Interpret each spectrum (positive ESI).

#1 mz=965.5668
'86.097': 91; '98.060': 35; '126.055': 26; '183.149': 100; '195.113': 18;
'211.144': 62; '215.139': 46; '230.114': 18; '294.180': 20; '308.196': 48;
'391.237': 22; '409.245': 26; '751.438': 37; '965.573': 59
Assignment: Ion formula probably C45H77N10O13+. Observed at 150 s.
Peak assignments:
  86.097 C5H12N+
  98.060 C5H8NO+
  126.055 C6H8NO2+
  183.149 C10H19N2O+
  195.113 C10H15N2O2+
  211.144 C11H19N2O2+
  215.139 C10H19N2O3+
  230.114 C9H16N3O4+
  294.180 C11H20N9O+
  308.196 C14H24N6O2+•
  965.573 C45H77N10O13+ precursor

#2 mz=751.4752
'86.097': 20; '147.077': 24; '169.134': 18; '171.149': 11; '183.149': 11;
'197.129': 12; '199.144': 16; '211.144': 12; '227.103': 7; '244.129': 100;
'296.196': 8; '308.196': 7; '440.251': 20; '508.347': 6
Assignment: Ion C36H63N8O9+, likely [M+H]+ of C36H62N8O9; structure open. Class: Carboxylic acids and derivatives. A better scan would help confirm this. Observed at 151 s.
Peak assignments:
  86.097 C5H12N+
  147.077 C5H11N2O3+
  169.134 C9H17N2O+
  171.149 C9H19N2O+
  183.149 C10H19N2O+
  197.129 C10H17N2O2+
  199.144 C10H19N2O2+
  211.144 C11H19N2O2+
  227.103 C10H15N2O4+
  244.129 C10H18N3O4+
  440.251 C20H34N5O6+

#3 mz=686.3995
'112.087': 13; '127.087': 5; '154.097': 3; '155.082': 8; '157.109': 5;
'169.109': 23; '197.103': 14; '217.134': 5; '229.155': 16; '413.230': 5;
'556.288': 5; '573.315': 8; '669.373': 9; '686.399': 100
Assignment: [M+H]+ of C33H51N9O7; a weak lead is CCC(C)C(NC(=O)C1CCCN1C(=O)C(Cc1ccccc1)NC(=O)C1CCCN1C(=O)CNC(=O)C(N)CCCNC(=N)N)C(=O)O or something close to it. Class: Polypeptides. Observed at 152 s.
Candidates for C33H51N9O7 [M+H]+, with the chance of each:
  CCC(C)C(NC(=O)C1CCCN1C(=O)C(Cc1ccccc1)NC(=O)C1CCCN1C(=O)CNC(=O)C(N)CCCNC(=N)N)C(=O)O 69%
  none of these 31%
Peak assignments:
  112.087 C5H10N3+
  127.087 C6H11N2O+
  154.097 C7H12N3O+
  155.082 C7H11N2O2+
  157.109 C6H13N4O+
  169.109 C7H13N4O+
  197.103 C8H13N4O2+
  217.134 C13H17N2O+
  229.155 C11H21N2O3+
  556.288 C27H38N7O6+
  573.315 C27H41N8O6+
  669.373 C33H49N8O7+ loss of NH3
  686.399 C33H52N9O7+ precursor

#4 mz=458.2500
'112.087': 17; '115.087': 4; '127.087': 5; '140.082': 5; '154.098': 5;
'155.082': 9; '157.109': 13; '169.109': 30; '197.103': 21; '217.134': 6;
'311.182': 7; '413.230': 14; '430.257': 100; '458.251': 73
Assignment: Ion formula probably C22H32N7O4+. Class: Carboxylic acids and derivatives. Observed at 153 s.
Candidates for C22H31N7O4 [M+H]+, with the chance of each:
  N=C(N)NCCCC1NC(=O)CNC(=O)C2CCCN2C(=O)C(Cc2ccccc2)NC1=O (in silico) 8%
  N=C(N)NCCCC1NC(=O)C(Cc2ccccc2)NC(=O)C2CCCN2C(=O)CNC1=O (in silico) 4%
  none of these 88%
Peak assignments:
  112.087 C5H10N3+
  127.087 C6H11N2O+
  140.082 C6H10N3O+
  154.098 C7H12N3O+
  155.082 C7H11N2O2+
  157.109 C6H13N4O+
  169.109 C7H13N4O+
  197.103 C8H13N4O2+
  217.134 C13H17N2O+
  311.182 C13H23N6O3+
  413.230 C21H29N6O3+ loss of CH3NO
  430.257 C21H32N7O3+ loss of CO
  458.251 C22H32N7O4+ precursor

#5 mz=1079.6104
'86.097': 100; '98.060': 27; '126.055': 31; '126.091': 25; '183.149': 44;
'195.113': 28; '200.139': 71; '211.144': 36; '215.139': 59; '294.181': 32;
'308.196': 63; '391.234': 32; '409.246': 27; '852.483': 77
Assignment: [M+H]+ of C49H82N12O15; a weak lead is CCC(C)C(NC(=O)C(N)CC(N)=O)C(=O)N1CCCC1C(=O)N1CCCC1C(=O)NC(CC(C)C)C(=O)NC(C(=O)NC(CCC(N)=O)C(=O)NC(C(=O)N1CCCC1C(=O)NC(C(=O)O)C(C)C)C(C)O)C(C)O or something close to it. Observed at 154 s.
Candidates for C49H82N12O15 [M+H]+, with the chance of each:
  CCC(C)C(NC(=O)C(N)CC(N)=O)C(=O)N1CCCC1C(=O)N1CCCC1C(=O)NC(CC(C)C)C(=O)NC(C(=O)NC(CCC(N)=O)C(=O)NC(C(=O)N1CCCC1C(=O)NC(C(=O)O)C(C)C)C(C)O)C(C)O 29%
  none of these 71%
Peak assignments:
  86.097 C5H12N+
  98.060 C5H8NO+
  126.055 C6H8NO2+
  126.091 C7H12NO+
  183.149 C10H19N2O+
  195.113 C10H15N2O2+
  200.139 C9H18N3O2+
  211.144 C11H19N2O2+
  215.139 C10H19N2O3+
  294.181 C15H24N3O3+

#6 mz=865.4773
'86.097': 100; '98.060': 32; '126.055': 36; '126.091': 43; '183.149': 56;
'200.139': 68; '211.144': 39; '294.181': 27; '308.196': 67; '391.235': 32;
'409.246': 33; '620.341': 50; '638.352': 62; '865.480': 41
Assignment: Small ions: 126.091 C7H12NO+, 126.055 C6H8NO2+, 98.060 C5H8NO+, 86.097 C5H12N+. Observed at 154 s.

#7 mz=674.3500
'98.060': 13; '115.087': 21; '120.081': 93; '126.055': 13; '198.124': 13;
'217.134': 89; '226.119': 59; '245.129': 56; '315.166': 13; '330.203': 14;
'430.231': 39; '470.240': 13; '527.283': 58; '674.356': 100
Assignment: Small ions: 126.055 C6H8NO2+, 120.081 C8H10N+, 115.087 C5H11N2O+, 98.060 C5H8NO+. Formula candidates: C31H52N3O13+ (score 0.13, explains 100%). Observed at 155 s.

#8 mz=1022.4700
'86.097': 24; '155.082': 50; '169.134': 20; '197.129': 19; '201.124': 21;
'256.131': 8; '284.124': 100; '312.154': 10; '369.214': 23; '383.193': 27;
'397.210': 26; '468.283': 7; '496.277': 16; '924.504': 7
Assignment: Small ions: 169.134 C9H17N2O+, 155.082 C7H11N2O2+, 86.097 C5H12N+. Observed at 155 s.

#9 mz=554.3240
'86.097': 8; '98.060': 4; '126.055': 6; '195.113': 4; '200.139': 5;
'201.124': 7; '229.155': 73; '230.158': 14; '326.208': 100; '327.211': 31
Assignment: Small ions: 126.055 C6H8NO2+, 86.097 C5H12N+. Observed at 156 s.

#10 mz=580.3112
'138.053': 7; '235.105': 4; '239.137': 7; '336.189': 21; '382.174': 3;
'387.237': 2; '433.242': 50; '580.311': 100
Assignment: [M+Na]+ of C29H43N5O6; probably CC(C)C(N)C(=O)NC(C(=O)N1CCCC1C(=O)N1CCCC1C(=O)NC(Cc1ccccc1)C(=O)O)C(C)C or a near isomer. Class: Polypeptides. Observed at 156 s.
Candidates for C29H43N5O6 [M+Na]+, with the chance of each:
  CC(C)C(N)C(=O)NC(C(=O)N1CCCC1C(=O)N1CCCC1C(=O)NC(Cc1ccccc1)C(=O)O)C(C)C 78%
  none of these 22%
Peak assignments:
  138.053 C5H9NNaO2+
  235.105 C10H16N2NaO3+
  239.137 C10H20N2NaO3+
  387.237 C19H32N4NaO3+
  433.242 C20H34N4NaO5+
  580.311 C29H43N5NaO6+ precursor

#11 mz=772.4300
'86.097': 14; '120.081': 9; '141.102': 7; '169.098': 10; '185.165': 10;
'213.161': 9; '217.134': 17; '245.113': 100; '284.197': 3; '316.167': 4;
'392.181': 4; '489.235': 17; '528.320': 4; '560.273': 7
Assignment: Small ions: 169.098 C8H13N2O2+, 141.102 C7H13N2O+, 120.081 C8H10N+, 86.097 C5H12N+. Observed at 158 s.

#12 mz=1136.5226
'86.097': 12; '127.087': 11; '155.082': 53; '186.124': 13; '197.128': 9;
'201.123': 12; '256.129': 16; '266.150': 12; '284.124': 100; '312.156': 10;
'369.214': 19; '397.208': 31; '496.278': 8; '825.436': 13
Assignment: Small ions: 155.082 C7H11N2O2+, 127.087 C6H11N2O+, 86.097 C5H12N+. Observed at 158 s.

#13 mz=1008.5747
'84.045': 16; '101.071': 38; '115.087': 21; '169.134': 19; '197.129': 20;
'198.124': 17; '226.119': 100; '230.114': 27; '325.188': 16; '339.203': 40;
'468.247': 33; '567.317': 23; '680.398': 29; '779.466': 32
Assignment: [M+H]+ of C46H77N11O14; a weak lead is CCC(C)C(NC(=O)C(CCC(=O)O)NC(=O)C(CC(C)C)NC(=O)C(CCC(N)=O)NC(=O)C1CCCN1C(=O)C(N)C(C)C)C(=O)NC(C(=O)N1CCCC1C(=O)NC(CC(N)=O)C(=O)O)C(C)C or something close to it. Observed at 159 s.
Candidates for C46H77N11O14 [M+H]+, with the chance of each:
  CCC(C)C(NC(=O)C(CCC(=O)O)NC(=O)C(CC(C)C)NC(=O)C(CCC(N)=O)NC(=O)C1CCCN1C(=O)C(N)C(C)C)C(=O)NC(C(=O)N1CCCC1C(=O)NC(CC(N)=O)C(=O)O)C(C)C 24%
  none of these 76%
Peak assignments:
  84.045 C4H6NO+
  101.071 C4H9N2O+
  115.087 C5H11N2O+
  169.134 C9H17N2O+
  197.129 C10H17N2O2+
  198.124 C9H16N3O2+
  226.119 C10H16N3O3+
  230.114 C9H16N3O4+

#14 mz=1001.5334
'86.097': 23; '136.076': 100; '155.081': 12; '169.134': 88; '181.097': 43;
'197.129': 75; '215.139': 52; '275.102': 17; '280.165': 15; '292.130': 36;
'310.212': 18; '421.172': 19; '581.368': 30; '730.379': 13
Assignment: Ion C47H73N10O14+, likely [M+H]+ of C47H72N10O14; structure open. Class: Carboxylic acids and derivatives. Observed at 159 s.
Candidates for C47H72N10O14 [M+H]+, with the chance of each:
  CC(C)CC(NC(=O)C(NC(=O)C1CCCN1C(=O)C(CCC(=O)O)NC(=O)C(CCC(N)=O)NC(=O)C(N)Cc1ccc(O)cc1)C(C)C)C(=O)NCC(=O)N1CCCC1C(=O)NC(C(=O)O)C(C)C 43%
  none of these 57%
Peak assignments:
  86.097 C5H12N+
  136.076 C8H10NO+
  155.081 C7H11N2O2+
  169.134 C9H17N2O+
  181.097 C9H13N2O2+
  197.129 C10H17N2O2+
  215.139 C10H19N2O3+
  275.102 C12H13N5O3+•
  280.165 C14H22N3O3+
  292.130 C14H18N3O4+

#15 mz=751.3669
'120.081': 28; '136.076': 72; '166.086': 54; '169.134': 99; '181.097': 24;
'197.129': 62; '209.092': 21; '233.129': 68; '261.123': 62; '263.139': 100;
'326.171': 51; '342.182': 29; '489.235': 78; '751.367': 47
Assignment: [M+H]+ of C38H50N6O10; probably CC(C)C(NC(=O)C1CCCN1C(=O)C(N)Cc1ccc(O)cc1)C(=O)NC(CCC(=O)O)C(=O)N1CCCC1C(=O)NC(Cc1ccccc1)C(=O)O or a near isomer. Class: Carboxylic acids and derivatives. Observed at 161 s.
Candidates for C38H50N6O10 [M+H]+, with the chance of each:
  CC(C)C(NC(=O)C1CCCN1C(=O)C(N)Cc1ccc(O)cc1)C(=O)NC(CCC(=O)O)C(=O)N1CCCC1C(=O)NC(Cc1ccccc1)C(=O)O 79%
  none of these 21%
Peak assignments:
  120.081 C8H10N+
  136.076 C8H10NO+
  166.086 C9H12NO2+
  169.134 C9H17N2O+
  181.097 C9H13N2O2+
  197.129 C10H17N2O2+
  209.092 C10H13N2O3+
  233.129 C13H17N2O2+
  261.123 C14H17N2O3+
  263.139 C14H19N2O3+
  326.171 C15H24N3O5+
  342.182 C19H24N3O3+
  489.235 C24H33N4O7+
  751.367 C38H51N6O10+ precursor

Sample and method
Organism: Bacillus subtilis
Acquired on: Q Exactive
Study design: Bacillus subtilis ALBA01 was compared before (pre-ST) and after (post-ST) coculture with the soil fungus Setophoma terrestris, along with a B. subtilis 3610 wild type and a surfactin (srfAA) knockout. Cells and cell-free supernatants were profiled by LC-MS/MS to find metabolite differences, notably lipopeptides.
Medium: LB
Material: whole cells
Project: Bacilus subtilis fungus interaction II
Tags: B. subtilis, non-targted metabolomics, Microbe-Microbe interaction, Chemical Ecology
